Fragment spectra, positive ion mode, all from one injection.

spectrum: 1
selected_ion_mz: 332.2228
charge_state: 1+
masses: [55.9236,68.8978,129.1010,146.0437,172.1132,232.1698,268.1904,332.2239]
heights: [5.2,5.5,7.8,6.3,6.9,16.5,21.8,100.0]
annotation: [null,null,null,null,null,"C15H22NO+ (loss of C5H8O2)","C15H26NO3+ (loss of C5H4)","precursor"]
Result: Best ion formula, uncertain: C20H30NO3+. This scan alone may not settle the call. Observed at 2.5 min.

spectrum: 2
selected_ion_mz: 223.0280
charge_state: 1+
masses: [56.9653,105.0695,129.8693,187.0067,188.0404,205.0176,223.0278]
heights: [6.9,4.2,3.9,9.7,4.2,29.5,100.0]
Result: Reads as calcium adduct ion (CaC9H11O4+). Observed at 2.6 min.

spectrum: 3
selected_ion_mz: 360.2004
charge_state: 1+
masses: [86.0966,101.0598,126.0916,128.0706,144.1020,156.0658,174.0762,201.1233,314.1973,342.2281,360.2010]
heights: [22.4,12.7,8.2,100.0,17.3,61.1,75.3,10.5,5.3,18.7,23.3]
annotation: ["C5H12N+","C5H9O2+","C7H12NO+","C6H10NO2+","C7H14NO2+","C7H10NO3+","C7H12NO4+ (loss of C10H18O3)",null,null,null,"precursor"]
Result: Likely formula C17H29NO7 ([M+H]+, ion C17H30NO7+). Observed at 2.7 min.

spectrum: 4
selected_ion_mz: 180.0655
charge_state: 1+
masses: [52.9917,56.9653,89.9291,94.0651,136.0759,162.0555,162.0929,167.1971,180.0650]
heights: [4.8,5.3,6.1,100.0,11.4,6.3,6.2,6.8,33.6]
annotation: [null,null,null,"C6H8N+ (loss of C3H2O3)","C8H10NO+ (loss of CO2)","C9H8NO2+ (loss of H2O)",null,null,"precursor"]
Result: Likely 4-Acetamidobenzoic acid, CC(=O)Nc1ccc(C(=O)O)cc1 or a close isomer (C9H9NO3, [M+H]+). Observed at 2.0 min.
Structure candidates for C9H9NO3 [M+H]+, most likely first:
- 4-Acetamidobenzoic acid, CC(=O)Nc1ccc(C(=O)O)cc1 (0.30)
- none of these (0.70)

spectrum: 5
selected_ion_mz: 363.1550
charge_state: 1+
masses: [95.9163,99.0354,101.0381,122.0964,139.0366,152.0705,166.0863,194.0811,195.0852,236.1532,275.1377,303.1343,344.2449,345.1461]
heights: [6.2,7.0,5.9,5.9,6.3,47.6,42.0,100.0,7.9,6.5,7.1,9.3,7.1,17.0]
annotation: [null,null,"C8H5+","C8H12N+",null,"C8H10NO2+","C9H12NO2+ (loss of C9H11NO4)","C10H12NO3+ (loss of C8H11NO3)",null,null,null,"C16H19N2O4+ (loss of C2H4O2)",null,null]
Result: Best ion formula, uncertain: C18H23N2O6+. Observed at 2.9 min.

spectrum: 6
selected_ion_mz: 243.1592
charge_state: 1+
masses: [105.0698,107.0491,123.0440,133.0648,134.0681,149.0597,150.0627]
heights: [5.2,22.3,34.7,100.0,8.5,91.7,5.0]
annotation: ["C8H9+ (loss of C5H14O4)","C7H7O+ (loss of C6H16O3)","C7H7O2+ (loss of C6H16O2)","C9H9O+ (loss of C4H14O3)",null,null,null]
Result: Best ion formula, uncertain: C13H23O4+. Another ion of the same compound would help confirm this. Observed at 2.7 min.

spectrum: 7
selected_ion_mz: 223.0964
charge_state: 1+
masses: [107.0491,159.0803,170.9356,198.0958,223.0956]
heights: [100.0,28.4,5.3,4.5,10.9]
annotation: ["C7H7O+ (loss of C5H8O3)","C11H11O+ (loss of CH2O2 + H2O)",null,null,"precursor"]
Result: Likely formula C12H14O4 ([M+H]+, ion C12H15O4+). Observed at 2.2 min.

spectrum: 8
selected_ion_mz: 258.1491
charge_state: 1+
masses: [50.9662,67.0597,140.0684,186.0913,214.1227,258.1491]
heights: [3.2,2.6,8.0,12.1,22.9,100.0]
annotation: [null,null,null,"C12H12NO+ (loss of C4H8O)","C14H16NO+ (loss of C2H4O)","precursor"]
Result: Best ion formula, uncertain: C16H20NO2+. This scan alone may not settle the call. Observed at 2.8 min.

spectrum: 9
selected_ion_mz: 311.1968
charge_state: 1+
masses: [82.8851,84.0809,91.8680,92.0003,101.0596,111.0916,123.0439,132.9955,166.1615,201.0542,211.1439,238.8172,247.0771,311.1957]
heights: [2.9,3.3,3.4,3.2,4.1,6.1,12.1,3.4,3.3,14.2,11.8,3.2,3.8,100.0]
annotation: [null,"C5H10N+",null,"C4N2O+•","C5H9O2+","C6H11N2+","C7H7O2+ (loss of C9H20N2O2)",null,null,null,"C11H19N2O2+ (loss of C5H8O2)",null,null,"precursor"]
Result: Best ion formula, uncertain: C16H27N2O4+. Another ion of the same compound would help confirm this. Observed at 2.2 min.

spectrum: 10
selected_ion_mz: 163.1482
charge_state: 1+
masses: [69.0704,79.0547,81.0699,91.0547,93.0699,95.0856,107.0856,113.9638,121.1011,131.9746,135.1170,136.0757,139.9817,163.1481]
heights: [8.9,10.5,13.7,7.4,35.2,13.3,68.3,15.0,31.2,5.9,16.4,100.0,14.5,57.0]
annotation: ["C5H9+ (loss of C7H10)","C6H7+ (loss of C6H12)","C6H9+ (loss of C6H10)","C7H7+ (loss of C5H12)","C7H9+ (loss of C5H10)","C7H11+ (loss of C5H8)","C8H11+ (loss of C4H8)",null,"C9H13+ (loss of C3H6)",null,"C10H15+ (loss of C2H4)",null,null,"precursor"]
Result: The ion is C12H19+. Observed at 2.8 min.

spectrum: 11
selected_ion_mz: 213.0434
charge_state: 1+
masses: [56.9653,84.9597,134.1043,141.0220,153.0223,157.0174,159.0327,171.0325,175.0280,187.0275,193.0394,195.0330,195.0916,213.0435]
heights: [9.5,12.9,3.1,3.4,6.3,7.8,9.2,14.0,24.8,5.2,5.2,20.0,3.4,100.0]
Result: Reads as calcium adduct ion (CaC8H13O4+). Observed at 2.6 min.

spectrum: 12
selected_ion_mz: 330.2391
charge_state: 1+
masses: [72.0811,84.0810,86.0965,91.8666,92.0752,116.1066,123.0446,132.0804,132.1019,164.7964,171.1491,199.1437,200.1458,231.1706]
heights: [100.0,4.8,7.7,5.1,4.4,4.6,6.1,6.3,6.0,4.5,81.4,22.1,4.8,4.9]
annotation: ["C4H10N+","C5H10N+","C5H12N+",null,null,"C6H14NO+","C7H7O2+","C9H10N+ (loss of C7H22N2O4)","C6H14NO2+ (loss of C10H18N2O2)",null,"C9H19N2O+ (loss of C7H13NO3)","C10H19N2O2+ (loss of C6H13NO2)",null,"C11H23N2O3+ (loss of C5H9NO)"]
Result: Likely formula C16H31N3O4 ([M+H]+, ion C16H32N3O4+). Observed at 2.5 min.
Structure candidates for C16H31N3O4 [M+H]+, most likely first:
- Val-Val-Leu, CC(C)CC(NC(=O)C(NC(=O)C(N)C(C)C)C(C)C)C(=O)O (0.29)
- Val-Val-Ile, CCC(C)C(NC(=O)C(NC(=O)C(N)C(C)C)C(C)C)C(=O)O (0.18)
- none of these (0.53)

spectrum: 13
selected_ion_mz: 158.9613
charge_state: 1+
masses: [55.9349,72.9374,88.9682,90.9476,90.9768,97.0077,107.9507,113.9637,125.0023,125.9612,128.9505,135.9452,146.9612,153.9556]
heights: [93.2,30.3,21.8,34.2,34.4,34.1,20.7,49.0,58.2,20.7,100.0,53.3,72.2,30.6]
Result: Reads as inorganic or metal-containing ion. Observed at 2.1 min.

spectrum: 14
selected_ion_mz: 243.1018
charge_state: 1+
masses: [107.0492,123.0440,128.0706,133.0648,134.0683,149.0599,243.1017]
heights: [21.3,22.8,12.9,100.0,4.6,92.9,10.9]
annotation: ["C7H7O+ hydroxybenzyl","C7H7O2+ (loss of C8H8O)",null,"C9H9O+ (loss of C6H6O2)",null,"C9H9O2+ from *C1COc2cc(O)ccc2C1","precursor"]
Result: [M+H]+ of C15H14O3, probably Equol, Oc1ccc(C2COc3cc(O)ccc3C2)cc1. Observed at 2.6 min.
Structure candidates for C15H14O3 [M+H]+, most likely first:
- Equol, Oc1ccc(C2COc3cc(O)ccc3C2)cc1 (0.80)
- 7,4'-Dihydroxyflavan, Oc1ccc(C2CCc3ccc(O)cc3O2)cc1 (0.04)
- none of these (0.16)

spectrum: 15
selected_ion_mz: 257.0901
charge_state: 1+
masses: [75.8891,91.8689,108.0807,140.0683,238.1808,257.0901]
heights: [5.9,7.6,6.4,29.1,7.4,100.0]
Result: Best ion formula, uncertain: C12H14N2NaO3+. Another ion of the same compound would help confirm this. Observed at 2.8 min.

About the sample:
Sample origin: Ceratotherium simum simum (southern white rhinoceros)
MS platform: Q Exactive
Extract: methanol-water (1:1)
Setting: zoo
Health: healthy
Material: feces
Sex: female
Method: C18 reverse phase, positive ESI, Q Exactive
Latitude and longitude as deposited: 32.88 N, 117.23 W
Data set: SD Zoo - Rhino fecal samples 2019
Tags: Rhino, fecal
